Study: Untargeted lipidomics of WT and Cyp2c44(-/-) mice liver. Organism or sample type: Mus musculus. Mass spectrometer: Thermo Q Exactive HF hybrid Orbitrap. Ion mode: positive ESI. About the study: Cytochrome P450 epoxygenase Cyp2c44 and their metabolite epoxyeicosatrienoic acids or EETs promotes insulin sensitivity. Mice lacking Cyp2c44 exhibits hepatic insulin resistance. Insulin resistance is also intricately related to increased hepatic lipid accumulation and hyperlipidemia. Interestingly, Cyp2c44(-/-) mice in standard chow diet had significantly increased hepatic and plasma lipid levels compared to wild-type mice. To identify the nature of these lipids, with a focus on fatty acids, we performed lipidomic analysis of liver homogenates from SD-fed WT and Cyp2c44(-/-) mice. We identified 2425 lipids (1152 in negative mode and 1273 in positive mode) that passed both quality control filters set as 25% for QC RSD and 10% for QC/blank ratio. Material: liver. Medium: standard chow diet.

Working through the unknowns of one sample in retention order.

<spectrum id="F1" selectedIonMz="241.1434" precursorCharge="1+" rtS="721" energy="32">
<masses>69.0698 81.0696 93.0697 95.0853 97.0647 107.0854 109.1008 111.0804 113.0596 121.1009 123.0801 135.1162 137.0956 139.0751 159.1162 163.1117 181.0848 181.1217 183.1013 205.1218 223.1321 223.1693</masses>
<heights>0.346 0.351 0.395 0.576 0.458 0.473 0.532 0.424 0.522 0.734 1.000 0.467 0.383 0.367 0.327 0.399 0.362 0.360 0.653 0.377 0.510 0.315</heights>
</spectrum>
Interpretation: C13H21O4+; most likely C13H20O4 as [M+H]+. No structure assigned. Estimated probability 0.79. The spectrum may be mixed.
Fragment ions: 223.1321 = C13H19O3+ (H2O lost); 205.1218 = C13H17O2+ (2 H2O lost); 183.1013 = C10H15O3+ (C3H6O lost); 181.1217 = C11H17O2+ (C2H4O2 lost); 181.0848 = C10H13O3+ (C3H8O lost); 163.1117 = C11H15O+ (C2H6O3 lost); 159.1162 = C12H15+ (CH6O4 lost); 139.0751 = C8H11O2+; 137.0956 = C9H13O+; 135.1162 = C10H15+; 113.0596 = C6H9O2+; 111.0804 = C7H11O+; 109.1008 = C8H13+; 107.0854 = C8H11+; 97.0647 = C6H9O+; 95.0853 = C7H11+; 93.0697 = C7H9+; 81.0696 = C6H9+; 69.0698 = C5H9+

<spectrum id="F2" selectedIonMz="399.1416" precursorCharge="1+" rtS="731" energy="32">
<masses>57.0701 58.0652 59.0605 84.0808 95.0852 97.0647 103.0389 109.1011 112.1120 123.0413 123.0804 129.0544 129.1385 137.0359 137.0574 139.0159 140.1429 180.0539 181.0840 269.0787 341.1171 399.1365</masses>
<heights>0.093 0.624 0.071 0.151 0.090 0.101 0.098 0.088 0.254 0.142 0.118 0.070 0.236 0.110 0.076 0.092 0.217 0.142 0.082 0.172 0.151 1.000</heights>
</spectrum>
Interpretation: Small ions: 140.1429 C9H18N+, 129.1385 C7H17N2+, 112.1120 C7H14N+, 109.1011 C8H13+, 103.0389 C4H7O3+, 95.0852 C7H11+, 84.0808 C5H10N+, 59.0605 C2H7N2+, 58.0652 C3H8N+, 57.0701 C4H9+. The spectrum may be mixed.

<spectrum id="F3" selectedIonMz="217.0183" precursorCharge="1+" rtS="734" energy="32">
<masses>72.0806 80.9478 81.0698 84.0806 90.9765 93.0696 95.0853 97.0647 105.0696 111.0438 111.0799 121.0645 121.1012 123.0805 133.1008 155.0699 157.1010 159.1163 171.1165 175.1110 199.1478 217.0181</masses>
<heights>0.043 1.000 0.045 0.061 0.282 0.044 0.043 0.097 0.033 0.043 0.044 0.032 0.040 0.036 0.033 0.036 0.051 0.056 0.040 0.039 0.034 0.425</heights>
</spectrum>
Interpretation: No confident match or formula.

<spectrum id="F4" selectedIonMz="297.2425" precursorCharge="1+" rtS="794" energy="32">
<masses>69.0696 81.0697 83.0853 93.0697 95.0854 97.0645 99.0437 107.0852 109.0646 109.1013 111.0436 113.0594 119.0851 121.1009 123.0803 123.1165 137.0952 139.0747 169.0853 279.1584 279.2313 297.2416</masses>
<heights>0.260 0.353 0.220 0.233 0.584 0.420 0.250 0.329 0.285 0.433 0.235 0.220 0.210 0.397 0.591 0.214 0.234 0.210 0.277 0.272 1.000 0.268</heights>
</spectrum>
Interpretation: A weak lead: FA 18:2;O, C18H32O3, [M+H]+. Estimated probability 0.55. The spectrum may be mixed.
Fragment ions: 297.2416 = C18H33O3+ (precursor); 279.2313 = C18H31O2+ (H2O lost); 169.0853 = C9H13O3+; 139.0747 = C8H11O2+; 137.0952 = C9H13O+; 119.0851 = C9H11+; 113.0594 = C6H9O2+; 111.0436 = C6H7O2+; 109.1013 = C8H13+; 109.0646 = C7H9O+; 107.0852 = C8H11+; 99.0437 = C5H7O2+; 97.0645 = C6H9O+; 95.0854 = C7H11+; 93.0697 = C7H9+; 83.0853 = C6H11+; 81.0697 = C6H9+; 69.0696 = C5H9+

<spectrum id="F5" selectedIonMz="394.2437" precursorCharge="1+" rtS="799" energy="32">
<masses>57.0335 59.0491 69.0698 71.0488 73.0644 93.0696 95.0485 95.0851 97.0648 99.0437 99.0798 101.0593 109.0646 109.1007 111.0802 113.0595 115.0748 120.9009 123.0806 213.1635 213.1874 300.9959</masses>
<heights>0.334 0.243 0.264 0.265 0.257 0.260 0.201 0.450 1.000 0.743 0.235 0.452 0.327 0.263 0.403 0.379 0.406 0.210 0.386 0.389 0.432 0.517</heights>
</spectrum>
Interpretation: Small ions: 109.1007 C8H13+, 95.0851 C7H11+, 93.0696 C7H9+, 69.0698 C5H9+, 59.0491 C3H7O+, 57.0335 C3H5O+.

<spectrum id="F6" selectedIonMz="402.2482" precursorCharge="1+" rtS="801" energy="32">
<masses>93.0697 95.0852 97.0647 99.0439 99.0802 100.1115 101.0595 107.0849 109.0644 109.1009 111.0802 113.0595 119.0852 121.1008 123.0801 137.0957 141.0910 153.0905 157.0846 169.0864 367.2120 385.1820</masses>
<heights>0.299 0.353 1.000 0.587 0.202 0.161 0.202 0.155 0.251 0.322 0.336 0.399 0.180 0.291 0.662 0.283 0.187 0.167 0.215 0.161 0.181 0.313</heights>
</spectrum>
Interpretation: Tentative composition C20H36NO7+. Estimated probability 0.68.
Fragment ions: 367.2120 = C20H31O6+ (H2O + NH3 lost); 169.0864 = C9H13O3+; 157.0846 = C8H13O3+; 153.0905 = C9H13O2+; 141.0910 = C8H13O2+; 137.0957 = C9H13O+; 119.0852 = C9H11+; 113.0595 = C6H9O2+; 111.0802 = C7H11O+; 109.1009 = C8H13+; 109.0644 = C7H9O+; 107.0849 = C8H11+; 101.0595 = C5H9O2+; 99.0802 = C6H11O+; 99.0439 = C5H7O2+; 97.0647 = C6H9O+; 95.0852 = C7H11+; 93.0697 = C7H9+

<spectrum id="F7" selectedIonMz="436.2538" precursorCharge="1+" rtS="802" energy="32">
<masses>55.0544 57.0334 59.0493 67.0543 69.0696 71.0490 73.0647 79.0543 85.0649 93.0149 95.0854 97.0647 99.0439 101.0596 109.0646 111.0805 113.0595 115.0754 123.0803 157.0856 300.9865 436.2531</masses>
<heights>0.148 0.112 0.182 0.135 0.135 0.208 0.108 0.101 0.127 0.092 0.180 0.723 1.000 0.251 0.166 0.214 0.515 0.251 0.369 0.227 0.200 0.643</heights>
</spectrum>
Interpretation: C20H38NO9+; most likely C20H34O9 as [M+NH4]+. No structure assigned. Estimated probability 0.82.
Fragment ions: 436.2531 = C20H38NO9+ (precursor); 157.0856 = C8H13O3+; 115.0754 = C6H11O2+; 113.0595 = C6H9O2+; 111.0805 = C7H11O+; 109.0646 = C7H9O+; 101.0596 = C5H9O2+; 99.0439 = C5H7O2+; 97.0647 = C6H9O+; 95.0854 = C7H11+; 85.0649 = C5H9O+; 79.0543 = C6H7+; 73.0647 = C4H9O+; 71.0490 = C4H7O+; 69.0696 = C5H9+; 67.0543 = C5H7+; 59.0493 = C3H7O+; 57.0334 = C3H5O+; 55.0544 = C4H7+

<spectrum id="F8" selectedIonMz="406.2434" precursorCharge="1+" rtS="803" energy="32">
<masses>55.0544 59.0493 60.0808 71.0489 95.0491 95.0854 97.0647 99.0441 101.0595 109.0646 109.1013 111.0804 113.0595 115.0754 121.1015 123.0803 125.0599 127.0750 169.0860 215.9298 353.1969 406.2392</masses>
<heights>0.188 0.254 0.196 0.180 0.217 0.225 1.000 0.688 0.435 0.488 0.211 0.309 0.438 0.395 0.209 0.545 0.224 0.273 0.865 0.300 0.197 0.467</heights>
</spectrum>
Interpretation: C19H36NO8+; most likely C19H32O8 as [M+NH4]+. No structure assigned. Estimated probability 0.88.
Fragment ions: 406.2392 = C19H36NO8+ (precursor); 353.1969 = C19H29O6+ (2 H2O + NH3 lost); 169.0860 = C9H13O3+; 127.0750 = C7H11O2+; 125.0599 = C7H9O2+; 115.0754 = C6H11O2+; 113.0595 = C6H9O2+; 111.0804 = C7H11O+; 109.1013 = C8H13+; 109.0646 = C7H9O+; 101.0595 = C5H9O2+; 99.0441 = C5H7O2+; 97.0647 = C6H9O+; 95.0854 = C7H11+; 95.0491 = C6H7O+; 71.0489 = C4H7O+; 59.0493 = C3H7O+; 55.0544 = C4H7+

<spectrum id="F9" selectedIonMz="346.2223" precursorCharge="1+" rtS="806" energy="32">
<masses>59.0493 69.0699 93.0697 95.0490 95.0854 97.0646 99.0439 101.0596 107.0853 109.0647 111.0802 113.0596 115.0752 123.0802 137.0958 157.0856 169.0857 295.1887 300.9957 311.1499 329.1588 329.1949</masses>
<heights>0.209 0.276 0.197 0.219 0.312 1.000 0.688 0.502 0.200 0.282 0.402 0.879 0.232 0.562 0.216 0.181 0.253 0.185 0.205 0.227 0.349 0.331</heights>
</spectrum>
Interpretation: C17H32NO6+; most likely C17H28O6 as [M+NH4]+. No structure assigned. Estimated probability 0.86.
Fragment ions: 329.1949 = C17H29O6+ (NH3 lost); 169.0857 = C9H13O3+; 157.0856 = C8H13O3+; 137.0958 = C9H13O+; 115.0752 = C6H11O2+; 113.0596 = C6H9O2+; 111.0802 = C7H11O+; 109.0647 = C7H9O+; 107.0853 = C8H11+; 101.0596 = C5H9O2+; 99.0439 = C5H7O2+; 97.0646 = C6H9O+; 95.0854 = C7H11+; 95.0490 = C6H7O+; 93.0697 = C7H9+; 69.0699 = C5H9+; 59.0493 = C3H7O+

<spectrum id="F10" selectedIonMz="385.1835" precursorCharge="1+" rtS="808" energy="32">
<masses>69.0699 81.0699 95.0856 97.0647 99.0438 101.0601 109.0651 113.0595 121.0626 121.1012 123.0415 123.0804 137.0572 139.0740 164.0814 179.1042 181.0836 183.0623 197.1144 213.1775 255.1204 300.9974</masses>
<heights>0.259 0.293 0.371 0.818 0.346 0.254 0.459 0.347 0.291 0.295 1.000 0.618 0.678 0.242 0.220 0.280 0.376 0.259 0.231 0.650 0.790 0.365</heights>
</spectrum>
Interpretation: Tentative composition C17H30NaO8+. Estimated probability 0.59. The spectrum may be mixed.
Fragment ions: 255.1204 = C11H20NaO5+; 197.1144 = C9H18NaO3+; 183.0623 = C7H12NaO4+; 181.0836 = C8H14NaO3+; 179.1042 = C9H16NaO2+; 139.0740 = C8H11O2+; 137.0572 = C6H10NaO2+; 123.0415 = C5H8NaO2+; 121.0626 = C6H10NaO+; 113.0595 = C6H9O2+; 109.0651 = C7H9O+; 101.0601 = C5H9O2+; 99.0438 = C5H7O2+; 97.0647 = C6H9O+; 95.0856 = C7H11+; 81.0699 = C6H9+; 69.0699 = C5H9+

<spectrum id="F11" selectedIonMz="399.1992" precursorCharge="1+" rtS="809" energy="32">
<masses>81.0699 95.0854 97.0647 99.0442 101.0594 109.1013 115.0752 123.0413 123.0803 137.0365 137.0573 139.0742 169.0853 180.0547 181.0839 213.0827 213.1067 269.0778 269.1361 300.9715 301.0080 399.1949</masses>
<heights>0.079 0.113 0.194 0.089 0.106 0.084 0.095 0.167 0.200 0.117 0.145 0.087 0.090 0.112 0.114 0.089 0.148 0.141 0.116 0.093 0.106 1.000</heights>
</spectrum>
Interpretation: Small ions: 109.1013 C8H13+, 99.0442 C5H7O2+, 95.0854 C7H11+, 81.0699 C6H9+. The spectrum may be mixed.

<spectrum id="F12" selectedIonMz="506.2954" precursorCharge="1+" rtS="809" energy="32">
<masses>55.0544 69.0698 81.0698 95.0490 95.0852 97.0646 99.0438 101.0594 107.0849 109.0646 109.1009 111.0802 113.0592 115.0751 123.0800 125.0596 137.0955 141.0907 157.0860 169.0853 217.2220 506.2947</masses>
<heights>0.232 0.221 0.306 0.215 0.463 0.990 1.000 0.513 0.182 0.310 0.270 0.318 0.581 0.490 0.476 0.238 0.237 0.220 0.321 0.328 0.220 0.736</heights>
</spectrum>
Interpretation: Candidate ion formulas, none certain: C24H44NO10+ (score 0.55, explains 96%). Assuming C24H44NO10+: fragments: 169.0853 C9H13O3+, 157.0860 C8H13O3+, 141.0907 C8H13O2+, 137.0955 C9H13O+, 125.0596 C7H9O2+, 115.0751 C6H11O2+, 113.0592 C6H9O2+, 111.0802 C7H11O+, 109.1009 C8H13+, 109.0646 C7H9O+, 107.0849 C8H11+, 101.0594 C5H9O2+, 99.0438 C5H7O2+, 97.0646 C6H9O+, 95.0852 C7H11+, 95.0490 C6H7O+, 81.0698 C6H9+, 69.0698 C5H9+, 55.0544 C4H7+.

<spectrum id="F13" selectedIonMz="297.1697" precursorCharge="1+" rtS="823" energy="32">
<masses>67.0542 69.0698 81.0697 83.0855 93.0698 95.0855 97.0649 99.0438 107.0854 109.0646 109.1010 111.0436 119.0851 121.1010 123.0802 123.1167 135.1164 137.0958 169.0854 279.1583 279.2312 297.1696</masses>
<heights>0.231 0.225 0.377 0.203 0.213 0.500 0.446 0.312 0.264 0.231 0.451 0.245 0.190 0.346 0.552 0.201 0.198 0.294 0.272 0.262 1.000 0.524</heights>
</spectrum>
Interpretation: Tentative composition C16H25O5+. Estimated probability 0.81. The spectrum may be mixed.
Fragment ions: 297.1696 = C16H25O5+ (precursor); 279.1583 = C16H23O4+ (H2O lost); 169.0854 = C9H13O3+; 137.0958 = C9H13O+; 135.1164 = C10H15+; 119.0851 = C9H11+; 111.0436 = C6H7O2+; 109.1010 = C8H13+; 109.0646 = C7H9O+; 107.0854 = C8H11+; 99.0438 = C5H7O2+; 97.0649 = C6H9O+; 95.0855 = C7H11+; 93.0698 = C7H9+; 83.0855 = C6H11+; 81.0697 = C6H9+; 69.0698 = C5H9+; 67.0542 = C5H7+

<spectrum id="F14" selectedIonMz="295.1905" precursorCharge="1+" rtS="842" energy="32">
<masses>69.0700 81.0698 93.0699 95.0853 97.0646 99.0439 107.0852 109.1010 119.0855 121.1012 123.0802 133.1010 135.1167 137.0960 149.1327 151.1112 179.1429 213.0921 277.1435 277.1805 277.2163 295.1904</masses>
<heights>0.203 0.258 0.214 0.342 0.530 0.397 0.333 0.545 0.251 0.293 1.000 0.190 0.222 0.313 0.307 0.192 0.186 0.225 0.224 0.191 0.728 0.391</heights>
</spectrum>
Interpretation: C17H27O4+; most likely C17H26O4 as [M+H]+. No structure assigned. Estimated probability 0.70. The spectrum may be mixed.
Fragment ions: 295.1904 = C17H27O4+ (precursor); 277.1805 = C17H25O3+ (H2O lost); 179.1429 = C12H19O+; 151.1112 = C10H15O+; 149.1327 = C11H17+; 137.0960 = C9H13O+; 135.1167 = C10H15+; 133.1010 = C10H13+; 119.0855 = C9H11+; 109.1010 = C8H13+; 107.0852 = C8H11+; 99.0439 = C5H7O2+; 97.0646 = C6H9O+; 95.0853 = C7H11+; 93.0699 = C7H9+; 81.0698 = C6H9+; 69.0700 = C5H9+

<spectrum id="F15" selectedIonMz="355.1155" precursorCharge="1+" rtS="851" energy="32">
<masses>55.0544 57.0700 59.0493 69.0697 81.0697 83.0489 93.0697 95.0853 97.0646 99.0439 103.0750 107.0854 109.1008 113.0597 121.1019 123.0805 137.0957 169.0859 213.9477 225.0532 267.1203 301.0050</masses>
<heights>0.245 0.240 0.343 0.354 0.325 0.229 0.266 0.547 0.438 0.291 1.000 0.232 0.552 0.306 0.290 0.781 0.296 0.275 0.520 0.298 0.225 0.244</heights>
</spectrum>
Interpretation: Candidate ion formulas, none certain: C13H24O9P+ (score 0.56, explains 90%); C20H19O6+ (score 0.18, explains 90%). Top candidate: [M+H]+ of C13H23O9P. Assuming C13H24O9P+: peaks explained: 225.0532 C7H14O6P+, 169.0859 C9H13O3+, 137.0957 C9H13O+, 113.0597 C6H9O2+, 109.1008 C8H13+, 107.0854 C8H11+, 103.0750 C5H11O2+, 99.0439 C5H7O2+, 97.0646 C6H9O+, 95.0853 C7H11+, 93.0697 C7H9+, 83.0489 C5H7O+, 81.0697 C6H9+, 69.0697 C5H9+, 59.0493 C3H7O+, 57.0700 C4H9+, 55.0544 C4H7+. The spectrum may be mixed.
